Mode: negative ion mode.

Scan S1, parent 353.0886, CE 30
191.0558 999 C7H11O6-
135.0475 205
Result: Composition C16H17O9-; not identified further. Possibly formed in the source. Estimated probability 0.99. Retention time: 5.7 min.

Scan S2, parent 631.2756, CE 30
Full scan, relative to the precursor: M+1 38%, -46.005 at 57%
587.2858 999 C32H43O10- loss of CO2
161.0253 307
Result: Ion formula probably C33H43O12-. Estimated probability 0.67. Retention time: 5.7 min.

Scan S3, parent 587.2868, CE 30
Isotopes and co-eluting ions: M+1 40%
173.0455 999 C7H9O5-
351.0741 351
587.2863 306 precursor
381.2086 299
413.2330 213 C25H33O5-
555.2584 193 C31H39O9- loss of CH4O
133.0278 138
293.2279 106 C22H29-
Result: Ion formula probably C32H43O10-. This scan alone may not settle the call. Estimated probability 0.88. Retention time: 5.7 min.

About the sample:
Source: Ipomoea batatas
Acquired on: Shimadzu LCMS-9030
Study design: Leaf metabolite profiles of four sweet potato cultivars grown in a randomized block trial in South Africa were compared by untargeted LC-MS. The aim was to find biochemical differences between cultivars.
Extract: 80% methanol
Method: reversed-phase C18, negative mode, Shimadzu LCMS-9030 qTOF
Material: leaves
Strain: Jane
Run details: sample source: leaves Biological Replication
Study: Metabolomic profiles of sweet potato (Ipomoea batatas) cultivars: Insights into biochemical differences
